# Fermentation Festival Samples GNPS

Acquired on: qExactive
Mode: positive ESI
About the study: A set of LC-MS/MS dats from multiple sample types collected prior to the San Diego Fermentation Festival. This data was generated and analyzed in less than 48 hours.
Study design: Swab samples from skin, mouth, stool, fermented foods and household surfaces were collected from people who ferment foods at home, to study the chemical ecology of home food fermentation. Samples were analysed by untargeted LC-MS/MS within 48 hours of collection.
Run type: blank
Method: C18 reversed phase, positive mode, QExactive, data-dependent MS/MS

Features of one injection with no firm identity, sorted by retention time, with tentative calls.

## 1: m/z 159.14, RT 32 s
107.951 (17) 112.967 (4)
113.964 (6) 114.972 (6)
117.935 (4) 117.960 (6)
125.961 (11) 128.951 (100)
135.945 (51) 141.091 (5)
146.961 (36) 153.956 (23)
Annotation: Likely inorganic or metal-containing ion.

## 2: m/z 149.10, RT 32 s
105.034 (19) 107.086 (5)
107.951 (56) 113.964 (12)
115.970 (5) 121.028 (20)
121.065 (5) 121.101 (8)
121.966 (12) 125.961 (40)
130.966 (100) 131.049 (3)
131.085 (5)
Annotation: No confident match or formula.

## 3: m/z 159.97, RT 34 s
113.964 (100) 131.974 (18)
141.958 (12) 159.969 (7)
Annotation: Likely inorganic or metal-containing ion.

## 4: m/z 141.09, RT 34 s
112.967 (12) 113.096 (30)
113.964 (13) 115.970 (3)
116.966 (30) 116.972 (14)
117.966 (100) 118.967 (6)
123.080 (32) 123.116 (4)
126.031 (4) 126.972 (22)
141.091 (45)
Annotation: By mass alone: 123.080 C8H11O+, 113.096 C7H13O+.

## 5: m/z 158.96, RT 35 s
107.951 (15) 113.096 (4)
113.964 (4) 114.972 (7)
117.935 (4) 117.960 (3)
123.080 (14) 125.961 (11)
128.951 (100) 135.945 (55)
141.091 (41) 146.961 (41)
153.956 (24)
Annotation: Likely inorganic or metal-containing ion.

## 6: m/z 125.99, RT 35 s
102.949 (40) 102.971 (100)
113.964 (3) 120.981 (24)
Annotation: Likely inorganic or metal-containing ion.

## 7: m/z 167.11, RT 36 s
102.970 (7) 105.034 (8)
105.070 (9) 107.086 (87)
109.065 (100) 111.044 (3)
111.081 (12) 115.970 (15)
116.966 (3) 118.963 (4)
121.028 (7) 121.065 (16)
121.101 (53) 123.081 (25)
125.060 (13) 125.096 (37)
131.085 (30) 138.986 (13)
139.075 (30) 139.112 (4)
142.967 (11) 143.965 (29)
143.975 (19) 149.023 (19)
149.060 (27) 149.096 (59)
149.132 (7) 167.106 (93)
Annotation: Unassigned.

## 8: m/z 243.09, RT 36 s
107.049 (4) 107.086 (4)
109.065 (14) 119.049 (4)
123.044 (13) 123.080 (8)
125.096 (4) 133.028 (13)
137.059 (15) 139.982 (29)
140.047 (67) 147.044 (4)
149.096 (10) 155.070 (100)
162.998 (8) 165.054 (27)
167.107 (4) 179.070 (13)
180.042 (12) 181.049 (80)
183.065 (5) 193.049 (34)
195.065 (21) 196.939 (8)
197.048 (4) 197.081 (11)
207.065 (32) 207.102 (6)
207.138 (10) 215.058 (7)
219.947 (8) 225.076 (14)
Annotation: By mass alone: 123.044 C7H7O2+, 109.065 C7H9O+.

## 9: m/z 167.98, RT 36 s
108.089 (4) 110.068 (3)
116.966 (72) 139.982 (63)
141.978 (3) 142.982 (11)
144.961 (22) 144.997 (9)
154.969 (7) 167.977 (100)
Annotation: Likely inorganic or metal-containing ion.

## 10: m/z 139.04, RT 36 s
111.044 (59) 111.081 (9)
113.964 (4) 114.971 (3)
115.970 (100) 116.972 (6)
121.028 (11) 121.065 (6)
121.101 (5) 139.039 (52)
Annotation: By mass alone: 111.044 C6H7O2+.

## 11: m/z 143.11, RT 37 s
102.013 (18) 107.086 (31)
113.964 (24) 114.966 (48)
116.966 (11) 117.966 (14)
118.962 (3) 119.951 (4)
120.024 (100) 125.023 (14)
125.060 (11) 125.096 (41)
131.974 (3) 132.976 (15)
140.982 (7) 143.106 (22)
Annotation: Unassigned.

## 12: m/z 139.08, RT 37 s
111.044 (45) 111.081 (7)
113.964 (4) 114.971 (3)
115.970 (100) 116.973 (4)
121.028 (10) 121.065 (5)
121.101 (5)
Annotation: No confident match or formula.

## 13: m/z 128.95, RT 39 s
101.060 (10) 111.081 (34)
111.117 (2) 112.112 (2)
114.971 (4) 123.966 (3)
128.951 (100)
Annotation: Unknown.

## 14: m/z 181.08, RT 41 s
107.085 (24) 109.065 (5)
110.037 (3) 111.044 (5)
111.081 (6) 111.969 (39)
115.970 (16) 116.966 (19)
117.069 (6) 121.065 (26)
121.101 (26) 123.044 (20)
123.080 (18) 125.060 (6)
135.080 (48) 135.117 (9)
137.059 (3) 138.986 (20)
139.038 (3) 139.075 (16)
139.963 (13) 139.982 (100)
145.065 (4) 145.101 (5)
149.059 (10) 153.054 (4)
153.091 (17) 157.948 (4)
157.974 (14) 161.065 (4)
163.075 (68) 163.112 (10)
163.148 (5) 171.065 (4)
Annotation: By mass alone: 117.069 C9H9+, 107.085 C8H11+.

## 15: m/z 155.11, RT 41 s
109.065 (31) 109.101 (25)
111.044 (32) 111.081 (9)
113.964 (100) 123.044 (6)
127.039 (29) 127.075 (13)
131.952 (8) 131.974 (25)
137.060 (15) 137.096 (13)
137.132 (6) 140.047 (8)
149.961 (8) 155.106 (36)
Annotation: Unknown.

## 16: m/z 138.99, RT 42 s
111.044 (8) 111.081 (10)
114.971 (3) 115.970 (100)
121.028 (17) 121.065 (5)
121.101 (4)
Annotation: No annotation.
